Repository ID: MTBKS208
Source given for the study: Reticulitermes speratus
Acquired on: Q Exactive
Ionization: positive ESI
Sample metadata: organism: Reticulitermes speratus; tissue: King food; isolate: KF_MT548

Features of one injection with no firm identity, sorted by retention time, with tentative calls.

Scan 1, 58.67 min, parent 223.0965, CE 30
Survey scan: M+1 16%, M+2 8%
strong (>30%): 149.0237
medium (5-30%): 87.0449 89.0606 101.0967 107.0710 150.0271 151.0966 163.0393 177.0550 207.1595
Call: [M+H]+ of C12H14O4, probably Diethyl phthalate, CCOC(=O)c1ccccc1C(=O)OCC. Likely class: Benzene and substituted derivatives. Confidence 0.85.
Peak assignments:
  87.0449 = C4H7O2+
  89.0606 = C4H9O2+
  107.0710 = C4H11O3+
  149.0237 = C8H5O3+ (C4H10O lost)
  163.0393 = C9H7O3+ (C3H8O lost)
  177.0550 = C10H9O3+ (C2H6O lost)
Possible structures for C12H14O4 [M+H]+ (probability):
  Diethyl phthalate, CCOC(=O)c1ccccc1C(=O)OCC 0.85
  none of these 0.15

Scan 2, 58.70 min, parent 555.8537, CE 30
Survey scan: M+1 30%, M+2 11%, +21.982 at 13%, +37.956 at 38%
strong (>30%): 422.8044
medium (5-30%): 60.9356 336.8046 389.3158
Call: Likely inorganic or metal-containing ion. Confidence 0.65.

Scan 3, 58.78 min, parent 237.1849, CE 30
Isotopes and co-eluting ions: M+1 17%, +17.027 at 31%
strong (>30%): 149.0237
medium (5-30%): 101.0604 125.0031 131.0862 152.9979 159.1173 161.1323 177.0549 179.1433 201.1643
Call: Ion C15H25O2+, likely [M+H]+ of C15H24O2; structure open. Much of the strong signal is not assigned to this ion.

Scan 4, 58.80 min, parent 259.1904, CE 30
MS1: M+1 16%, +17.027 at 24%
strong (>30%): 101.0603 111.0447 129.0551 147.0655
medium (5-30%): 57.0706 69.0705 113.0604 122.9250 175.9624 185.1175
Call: Ion C14H27O4+, likely [M+H]+ of C14H26O4; structure open. Confidence 0.96.
Peak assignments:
  57.0706 = C4H9+
  69.0705 = C5H9+
  101.0603 = C5H9O2+
  111.0447 = C6H7O2+
  113.0604 = C6H9O2+
  129.0551 = C6H9O3+
  147.0655 = C6H11O4+
  185.1175 = C10H17O3+ (C4H10O lost)
Possible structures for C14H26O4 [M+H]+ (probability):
  dibutyladipate, CCCCOC(=O)CCCCC(=O)OCCCC 0.30
  Diisobutyl adipate, CC(C)COC(=O)CCCCC(=O)OCC(C)C 0.19
  none of these 0.51

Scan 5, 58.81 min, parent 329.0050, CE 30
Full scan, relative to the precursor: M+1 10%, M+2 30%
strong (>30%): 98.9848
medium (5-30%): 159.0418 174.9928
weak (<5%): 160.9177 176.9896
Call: Formula candidates: C7H11ClN4O7P+, score 0.11. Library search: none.

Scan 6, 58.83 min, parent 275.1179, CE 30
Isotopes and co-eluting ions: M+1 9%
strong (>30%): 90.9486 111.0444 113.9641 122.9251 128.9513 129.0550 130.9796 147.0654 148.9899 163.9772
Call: Likely iron adduct ion: FeC11H25NO3+. Confidence 0.91.

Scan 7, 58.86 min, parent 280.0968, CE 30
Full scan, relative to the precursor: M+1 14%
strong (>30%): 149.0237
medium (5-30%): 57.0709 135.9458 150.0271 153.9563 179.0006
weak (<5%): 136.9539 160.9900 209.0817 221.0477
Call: Formula candidates: C17H14NO3+, score 0.59. If right, neutral C17H13NO3, [M+H]+. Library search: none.

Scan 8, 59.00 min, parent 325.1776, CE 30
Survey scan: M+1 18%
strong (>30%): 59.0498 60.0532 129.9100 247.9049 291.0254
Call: The ion is C16H30KO4+. This ion alone may not settle the call. Much of the strong signal is not assigned to this ion.

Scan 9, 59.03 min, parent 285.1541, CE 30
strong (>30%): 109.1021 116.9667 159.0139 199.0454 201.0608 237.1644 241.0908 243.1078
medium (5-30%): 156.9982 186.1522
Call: Mass differences fit C3H6 to 243.1078. No confident formula. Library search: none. The spectrum may be mixed.

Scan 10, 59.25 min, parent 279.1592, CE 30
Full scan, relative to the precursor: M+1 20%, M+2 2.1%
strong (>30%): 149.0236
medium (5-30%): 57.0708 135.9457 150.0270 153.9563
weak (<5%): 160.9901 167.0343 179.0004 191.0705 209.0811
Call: Ion C16H23O4+, likely [M+H]+ of C16H22O4; structure open. A better scan would help confirm this. Confidence 0.93.
Peak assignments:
  57.0708 = C4H9+
  149.0236 = C8H5O3+
  209.0811 = C11H13O4+ (C5H10 lost)
Possible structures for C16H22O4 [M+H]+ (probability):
  Dibutyl phthalate, CCCCOC(=O)c1ccccc1C(=O)OCCCC 0.30
  Diisobutyl phthalate, CC(C)COC(=O)c1ccccc1C(=O)OCC(C)C 0.08
  none of these 0.62

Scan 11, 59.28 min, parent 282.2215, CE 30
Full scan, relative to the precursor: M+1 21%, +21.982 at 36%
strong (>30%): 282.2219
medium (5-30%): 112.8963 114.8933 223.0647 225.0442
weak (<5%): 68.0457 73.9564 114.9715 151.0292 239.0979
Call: Likely siloxane background ion. Confidence 0.95.

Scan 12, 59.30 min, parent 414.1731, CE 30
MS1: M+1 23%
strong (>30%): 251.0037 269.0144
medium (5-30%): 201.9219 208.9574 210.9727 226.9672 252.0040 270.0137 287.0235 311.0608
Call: Likely iron adduct ion: FeC16H38O6S+. Confidence 0.77.

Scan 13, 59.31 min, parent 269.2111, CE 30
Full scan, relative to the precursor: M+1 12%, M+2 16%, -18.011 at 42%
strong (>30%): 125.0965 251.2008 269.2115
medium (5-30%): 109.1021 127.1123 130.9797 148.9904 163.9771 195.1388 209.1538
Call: Best ion formula, uncertain: C16H29O3+. Confidence 0.80.
Peak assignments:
  109.1021 = C8H13+
  125.0965 = C8H13O+
  127.1123 = C8H15O+
  195.1388 = C12H19O2+ (C4H10O lost)
  209.1538 = C13H21O2+ (C3H8O lost)
  251.2008 = C16H27O2+ (H2O lost)
  269.2115 = C16H29O3+ precursor

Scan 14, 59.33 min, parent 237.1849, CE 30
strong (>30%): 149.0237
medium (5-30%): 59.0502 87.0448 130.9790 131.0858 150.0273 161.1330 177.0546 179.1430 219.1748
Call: Ion C15H25O2+, likely [M+H]+ of C15H24O2; structure open. Much of the strong signal is not assigned to this ion. The spectrum may be mixed.

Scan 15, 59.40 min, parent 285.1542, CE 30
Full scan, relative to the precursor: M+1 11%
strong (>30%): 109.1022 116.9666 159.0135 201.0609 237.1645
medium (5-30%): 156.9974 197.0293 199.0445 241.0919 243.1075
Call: Mass differences fit C3H6 to 243.1075. No confident formula. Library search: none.

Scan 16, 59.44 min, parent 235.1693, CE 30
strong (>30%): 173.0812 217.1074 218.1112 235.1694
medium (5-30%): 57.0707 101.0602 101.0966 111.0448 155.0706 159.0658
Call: Best ion formula, uncertain: C15H23O2+. A better scan would help confirm this. Much of the strong signal is not assigned to this ion. The spectrum may be mixed.

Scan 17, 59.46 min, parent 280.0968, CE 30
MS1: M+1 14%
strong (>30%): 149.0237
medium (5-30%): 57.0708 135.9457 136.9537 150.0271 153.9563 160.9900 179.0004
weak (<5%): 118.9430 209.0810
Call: Formula candidates: C17H14NO3+, score 0.59. If right, neutral C17H13NO3, [M+H]+. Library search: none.

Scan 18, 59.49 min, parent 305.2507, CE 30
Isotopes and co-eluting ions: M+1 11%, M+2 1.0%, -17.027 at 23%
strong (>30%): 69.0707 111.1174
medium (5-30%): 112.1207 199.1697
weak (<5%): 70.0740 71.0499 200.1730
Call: Best ion formula, uncertain: C16H34NO4+. The selected precursor is its M+1 isotope peak. Confidence 0.56.

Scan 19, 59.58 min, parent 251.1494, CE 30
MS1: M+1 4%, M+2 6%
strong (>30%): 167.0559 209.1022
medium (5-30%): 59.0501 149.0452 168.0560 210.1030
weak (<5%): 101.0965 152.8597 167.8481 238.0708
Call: Mass differences fit C3H6 to 209.1022. No confident formula. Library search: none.

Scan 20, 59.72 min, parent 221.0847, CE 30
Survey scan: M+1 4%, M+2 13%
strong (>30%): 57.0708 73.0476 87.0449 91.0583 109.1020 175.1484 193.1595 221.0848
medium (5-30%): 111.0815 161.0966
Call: No confident formula. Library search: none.

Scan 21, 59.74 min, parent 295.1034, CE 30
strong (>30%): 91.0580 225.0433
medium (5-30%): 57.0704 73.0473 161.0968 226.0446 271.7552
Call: Likely siloxane background ion. Confidence 0.95.

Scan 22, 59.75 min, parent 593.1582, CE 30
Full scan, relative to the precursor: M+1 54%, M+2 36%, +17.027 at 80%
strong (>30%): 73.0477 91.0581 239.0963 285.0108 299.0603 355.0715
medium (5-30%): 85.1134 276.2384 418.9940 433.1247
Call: Likely siloxane background ion. Confidence 0.95.

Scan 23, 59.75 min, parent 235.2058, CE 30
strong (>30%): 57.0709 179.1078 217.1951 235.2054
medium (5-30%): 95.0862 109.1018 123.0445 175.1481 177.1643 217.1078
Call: Best ion formula, uncertain: C16H27O+. This spectrum alone may not be enough to confirm it. Confidence 0.84. The spectrum may be mixed.
Peak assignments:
  57.0709 = C4H9+
  95.0862 = C7H11+
  109.1018 = C8H13+
  175.1481 = C13H19+ (C3H8O lost)
  177.1643 = C13H21+ (C3H6O lost)
  217.1951 = C16H25+ (H2O lost)
  235.2054 = C16H27O+ precursor

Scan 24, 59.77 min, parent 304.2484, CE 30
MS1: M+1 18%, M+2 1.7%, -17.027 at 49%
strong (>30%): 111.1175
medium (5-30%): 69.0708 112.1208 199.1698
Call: [M+NH4]+ of C16H30O4, probably 2,2,4-Trimethyl-1,3-pentadienol diisobutyrate, CC(C)C(=O)OCC(C)(C)C(OC(=O)C(C)C)C(C)C. Likely class: Carboxylic acids and derivatives. Confidence 0.87.
Peak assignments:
  69.0708 = C5H9+
  111.1175 = C8H15+
  199.1698 = C12H23O2+
Possible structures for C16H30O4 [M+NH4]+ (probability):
  2,2,4-Trimethyl-1,3-pentadienol diisobutyrate, CC(C)C(=O)OCC(C)(C)C(OC(=O)C(C)C)C(C)C 0.87
  (3-butanoyloxy-2,2,4-trimethylpentyl) butanoate, CCCC(=O)OCC(C)(C)C(OC(=O)CCC)C(C)C 0.04
  none of these 0.09

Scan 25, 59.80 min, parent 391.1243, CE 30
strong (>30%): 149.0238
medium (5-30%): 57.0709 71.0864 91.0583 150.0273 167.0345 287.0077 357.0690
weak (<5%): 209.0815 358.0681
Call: Formula candidates: C16H23O11+, score 0.11. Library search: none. The spectrum may be mixed.

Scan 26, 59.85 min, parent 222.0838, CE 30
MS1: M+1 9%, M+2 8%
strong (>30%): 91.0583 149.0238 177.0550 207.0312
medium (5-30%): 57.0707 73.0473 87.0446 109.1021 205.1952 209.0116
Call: No confident formula. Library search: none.

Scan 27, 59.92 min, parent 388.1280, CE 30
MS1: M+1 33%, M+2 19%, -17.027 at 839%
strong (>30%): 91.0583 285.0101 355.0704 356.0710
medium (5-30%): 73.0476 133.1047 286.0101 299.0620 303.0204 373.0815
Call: Likely siloxane background ion. Confidence 0.95.

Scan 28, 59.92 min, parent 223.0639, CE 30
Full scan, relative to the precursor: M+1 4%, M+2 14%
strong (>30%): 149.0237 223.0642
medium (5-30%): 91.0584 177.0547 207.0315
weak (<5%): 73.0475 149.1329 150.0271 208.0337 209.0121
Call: No confident formula. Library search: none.

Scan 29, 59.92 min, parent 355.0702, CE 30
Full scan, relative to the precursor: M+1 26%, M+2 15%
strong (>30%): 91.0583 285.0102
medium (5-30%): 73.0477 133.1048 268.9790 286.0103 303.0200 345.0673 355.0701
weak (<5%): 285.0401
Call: Likely siloxane background ion. Confidence 0.95.

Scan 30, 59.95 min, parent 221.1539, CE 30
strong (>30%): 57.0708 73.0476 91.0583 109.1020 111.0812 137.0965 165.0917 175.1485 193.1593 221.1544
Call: The ion is C14H21O2+. Confidence 1.00. The spectrum may be mixed.
Peak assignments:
  57.0708 = C4H9+
  109.1020 = C8H13+
  111.0812 = C7H11O+
  137.0965 = C9H13O+ (C5H8O lost)
  165.0917 = C10H13O2+ (C4H8 lost)
  175.1485 = C13H19+ (CH2O2 lost)
  193.1593 = C13H21O+ (CO lost)
  221.1544 = C14H21O2+ precursor
